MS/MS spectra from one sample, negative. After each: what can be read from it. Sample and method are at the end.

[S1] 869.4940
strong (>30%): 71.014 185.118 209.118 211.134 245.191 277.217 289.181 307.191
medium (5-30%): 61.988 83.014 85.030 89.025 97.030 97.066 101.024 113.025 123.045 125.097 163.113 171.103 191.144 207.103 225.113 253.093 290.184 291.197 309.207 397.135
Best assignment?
Small ions: 171.103 C9H15O3-, 163.113 C11H15O-, 125.097 C8H13O-, 123.045 C7H7O2-, 113.025 C5H5O3-, 101.024 C4H5O3-, 97.066 C6H9O-, 97.030 C5H5O2-, 89.025 C3H5O3-, 85.030 C4H5O2-, 83.014 C4H3O2-, 71.014 C3H3O2-. Often a marker: 89.025 (lactate); isomers are possible. Energy setting: 27.5.

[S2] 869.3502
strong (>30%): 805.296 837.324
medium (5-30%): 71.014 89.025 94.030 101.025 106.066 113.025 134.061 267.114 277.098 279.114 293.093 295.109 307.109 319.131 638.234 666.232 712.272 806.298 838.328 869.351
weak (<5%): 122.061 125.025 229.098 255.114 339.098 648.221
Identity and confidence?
Small ions: 113.025 C5H5O3-, 106.066 C7H8N-, 101.025 C4H5O3-, 94.030 C5H4NO-, 89.025 C3H5O3-, 71.014 C3H3O2-. Energy setting: 27.5.

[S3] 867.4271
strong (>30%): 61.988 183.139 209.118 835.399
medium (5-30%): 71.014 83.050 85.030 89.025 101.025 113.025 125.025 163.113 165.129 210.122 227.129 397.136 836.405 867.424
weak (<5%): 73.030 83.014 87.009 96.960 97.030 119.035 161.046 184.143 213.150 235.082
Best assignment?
Small ions: 165.129 C11H17O-, 163.113 C11H15O-, 125.025 C6H5O3-, 113.025 C5H5O3-, 101.025 C4H5O3-, 89.025 C3H5O3-, 85.030 C4H5O2-, 83.050 C5H7O-, 71.014 C3H3O2-. Often a marker: 89.025 (lactate); isomers are possible. Energy setting: 27.5.

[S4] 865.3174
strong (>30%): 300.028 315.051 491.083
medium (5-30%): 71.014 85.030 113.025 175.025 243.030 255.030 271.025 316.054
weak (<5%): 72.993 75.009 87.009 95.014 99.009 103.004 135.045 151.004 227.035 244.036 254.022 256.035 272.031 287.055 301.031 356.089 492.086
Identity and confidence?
Small ions: 113.025 C5H5O3-, 85.030 C4H5O2-, 71.014 C3H3O2-. Energy setting: 27.5.

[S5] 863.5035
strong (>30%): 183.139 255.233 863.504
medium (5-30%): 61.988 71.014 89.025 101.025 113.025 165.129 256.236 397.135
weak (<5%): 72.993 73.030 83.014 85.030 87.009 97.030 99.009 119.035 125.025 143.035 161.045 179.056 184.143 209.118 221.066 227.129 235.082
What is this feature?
Ion formula probably C43H75O17-. Energy setting: 27.5.
Annotated peaks: 863.504: C43H75O17- (precursor); 397.135: C15H25O12-; 255.233: C16H31O2-; 235.082: C9H15O7-; 227.129: C12H19O4-; 209.118: C12H17O3-; 183.139: C11H19O2-; 165.129: C11H17O-; 125.025: C6H5O3-; 119.035: C4H7O4-; 113.025: C5H5O3-; 101.025: C4H5O3-; 89.025: C3H5O3-; 87.009: C3H3O3-; 85.030: C4H5O2-; 73.030: C3H5O2-; 71.014: C3H3O2-

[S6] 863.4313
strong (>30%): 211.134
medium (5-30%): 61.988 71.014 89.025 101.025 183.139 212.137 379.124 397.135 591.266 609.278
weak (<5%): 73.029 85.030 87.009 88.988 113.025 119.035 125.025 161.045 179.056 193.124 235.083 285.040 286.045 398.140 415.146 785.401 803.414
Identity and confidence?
Ion formula probably C41H67O19-. Energy setting: 27.5.
Annotated peaks: 609.278: C27H45O15-; 591.266: C27H43O14-; 397.135: C15H25O12-; 379.124: C15H23O11-; 211.134: C12H19O3-; 183.139: C11H19O2-; 113.025: C5H5O3-; 101.025: C4H5O3-; 89.025: C3H5O3-; 71.014: C3H3O2-

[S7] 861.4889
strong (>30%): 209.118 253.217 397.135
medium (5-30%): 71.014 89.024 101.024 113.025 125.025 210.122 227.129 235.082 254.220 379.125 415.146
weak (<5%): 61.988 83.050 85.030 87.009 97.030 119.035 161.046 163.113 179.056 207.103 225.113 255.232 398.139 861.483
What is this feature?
Small ions: 125.025 C6H5O3-, 113.025 C5H5O3-, 101.024 C4H5O3-, 89.024 C3H5O3-, 71.014 C3H3O2-. Energy setting: 27.5.

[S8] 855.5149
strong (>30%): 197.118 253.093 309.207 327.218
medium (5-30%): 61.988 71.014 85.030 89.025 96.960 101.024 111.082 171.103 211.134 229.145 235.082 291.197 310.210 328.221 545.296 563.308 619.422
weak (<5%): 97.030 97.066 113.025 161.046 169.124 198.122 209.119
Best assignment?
Small ions: 171.103 C9H15O3-, 111.082 C7H11O-, 101.024 C4H5O3-, 89.025 C3H5O3-, 85.030 C4H5O2-, 71.014 C3H3O2-. Energy setting: 27.5.

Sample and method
Organism listed for the study: Quercus aliena var. acutiserrata
MS platform: Q Exactive
Data set: Reference metabolome of Quercus aliena var. acutiserrata, several tissues, redundant spectra removed
